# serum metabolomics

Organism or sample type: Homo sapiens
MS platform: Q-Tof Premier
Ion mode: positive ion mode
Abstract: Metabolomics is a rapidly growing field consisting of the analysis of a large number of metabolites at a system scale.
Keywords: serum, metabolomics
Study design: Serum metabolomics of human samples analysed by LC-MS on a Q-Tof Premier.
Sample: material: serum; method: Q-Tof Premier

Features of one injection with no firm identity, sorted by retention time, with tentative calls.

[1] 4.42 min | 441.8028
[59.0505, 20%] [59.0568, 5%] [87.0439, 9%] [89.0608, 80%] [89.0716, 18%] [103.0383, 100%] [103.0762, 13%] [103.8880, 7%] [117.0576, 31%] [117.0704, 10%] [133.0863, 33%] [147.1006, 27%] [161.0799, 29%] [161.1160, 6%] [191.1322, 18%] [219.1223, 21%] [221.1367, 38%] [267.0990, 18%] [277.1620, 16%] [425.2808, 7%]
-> Fragments with one fitting formula: 117.0704 C9H9+, 103.0383 C4H7O3+, 89.0716 C3H9N2O+, 89.0608 C4H9O2+, 87.0439 C4H7O2+, 59.0505 C3H7O+. Formula: undetermined. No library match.

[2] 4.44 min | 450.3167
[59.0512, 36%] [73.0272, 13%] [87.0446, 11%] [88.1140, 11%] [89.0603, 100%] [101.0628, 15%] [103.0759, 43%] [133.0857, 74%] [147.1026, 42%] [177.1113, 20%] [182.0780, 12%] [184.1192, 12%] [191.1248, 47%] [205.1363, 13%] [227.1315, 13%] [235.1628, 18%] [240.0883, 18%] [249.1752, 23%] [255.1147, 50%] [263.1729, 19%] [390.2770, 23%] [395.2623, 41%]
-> Fragments with one fitting formula: 89.0603 C4H9O2+, 87.0446 C4H7O2+. Formula: undetermined. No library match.

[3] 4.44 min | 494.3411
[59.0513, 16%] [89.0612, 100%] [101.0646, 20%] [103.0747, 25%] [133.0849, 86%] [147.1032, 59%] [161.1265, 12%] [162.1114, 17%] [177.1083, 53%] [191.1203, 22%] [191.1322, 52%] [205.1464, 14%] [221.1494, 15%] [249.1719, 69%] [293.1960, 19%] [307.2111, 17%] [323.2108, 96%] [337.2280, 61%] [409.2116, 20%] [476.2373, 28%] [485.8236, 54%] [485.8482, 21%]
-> Fragments with one fitting formula: 89.0612 C4H9O2+. Formula: undetermined. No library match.

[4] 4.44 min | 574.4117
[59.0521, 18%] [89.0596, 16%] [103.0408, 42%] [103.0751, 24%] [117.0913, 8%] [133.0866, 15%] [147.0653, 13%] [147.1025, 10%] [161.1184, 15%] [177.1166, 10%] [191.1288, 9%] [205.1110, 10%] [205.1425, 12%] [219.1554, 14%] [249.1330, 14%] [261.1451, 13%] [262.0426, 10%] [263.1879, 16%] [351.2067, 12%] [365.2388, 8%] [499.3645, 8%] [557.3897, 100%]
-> Tentative composition C27H60NO11+. The call may need more than this one scan.
Peak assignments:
  89.0596 C4H9O2+
  103.0408 C4H7O3+
  103.0751 C5H11O2+
  117.0913 C6H13O2+
  133.0866 C6H13O3+
  147.0653 C6H11O4+
  147.1025 C7H15O3+
  161.1184 C8H17O3+
  191.1288 C9H19O4+
  249.1330 C11H21O6+
  263.1879 C13H27O5+
  557.3897 C27H57O11+ (loss of NH3)
Ranked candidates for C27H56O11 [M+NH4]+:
  CCCCCCCOCCOCCOCCOCCOCCOCCOCCOCCOCCOCCO: 0.10
  other: 0.90

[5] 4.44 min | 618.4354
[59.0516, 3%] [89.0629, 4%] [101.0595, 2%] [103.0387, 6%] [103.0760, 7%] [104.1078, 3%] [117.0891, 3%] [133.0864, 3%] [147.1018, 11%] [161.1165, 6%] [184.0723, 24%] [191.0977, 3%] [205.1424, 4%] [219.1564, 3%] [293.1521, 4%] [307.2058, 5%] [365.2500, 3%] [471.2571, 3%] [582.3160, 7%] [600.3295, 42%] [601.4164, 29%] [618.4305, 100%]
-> Mass differences fit NH3 to 601.4164. Fragments with one fitting formula: 104.1078 C5H14NO+, 103.0387 C4H7O3+. Formula: undetermined. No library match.

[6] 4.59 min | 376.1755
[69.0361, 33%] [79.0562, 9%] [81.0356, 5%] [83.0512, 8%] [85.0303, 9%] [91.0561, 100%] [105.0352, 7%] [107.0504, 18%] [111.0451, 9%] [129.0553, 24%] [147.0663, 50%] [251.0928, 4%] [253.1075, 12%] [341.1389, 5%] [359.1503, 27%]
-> Ion C20H26NO6+, likely [M+NH4]+ of C20H22O6; structure open. Much of the strong signal is not assigned to this ion.

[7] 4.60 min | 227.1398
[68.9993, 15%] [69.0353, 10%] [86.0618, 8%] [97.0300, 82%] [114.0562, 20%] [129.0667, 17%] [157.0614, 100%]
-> [M+H]+ of C11H18N2O3; best candidate, uncertain: pentobarbital, CCCC(C)C1(CC)C(=O)NC(=O)NC1=O.
Peak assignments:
  86.0618 C4H8NO+
  97.0300 C5H5O2+
  114.0562 C5H8NO2+
  129.0667 C5H9N2O2+ (loss of C6H10O)
  157.0614 C6H9N2O3+ (loss of C5H10)
Ranked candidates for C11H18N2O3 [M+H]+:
  pentobarbital, CCCC(C)C1(CC)C(=O)NC(=O)NC1=O: 0.57
  5-ethyl-5-pentan-3-yl-1,3-diazinane-2,4,6-trione, CCC(CC)C1(CC)C(=O)NC(=O)NC1=O: 0.06
  Amobarbital, CCC1(CCC(C)C)C(=O)N=C(O)NC1=O: 0.06
  5-ethyl-1-pentan-2-yl-1,3-diazinane-2,4,6-trione, CCCC(C)N1C(=O)NC(=O)C(CC)C1=O: 0.05
  other: 0.26

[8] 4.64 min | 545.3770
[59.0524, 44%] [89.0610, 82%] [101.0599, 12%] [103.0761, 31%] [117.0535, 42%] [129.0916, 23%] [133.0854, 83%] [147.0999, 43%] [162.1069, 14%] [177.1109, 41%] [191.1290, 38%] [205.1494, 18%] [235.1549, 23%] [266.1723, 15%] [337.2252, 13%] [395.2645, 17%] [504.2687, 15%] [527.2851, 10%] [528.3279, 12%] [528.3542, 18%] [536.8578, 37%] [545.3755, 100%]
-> Tentative composition C33H54O4P+. The call may need more than this one scan.
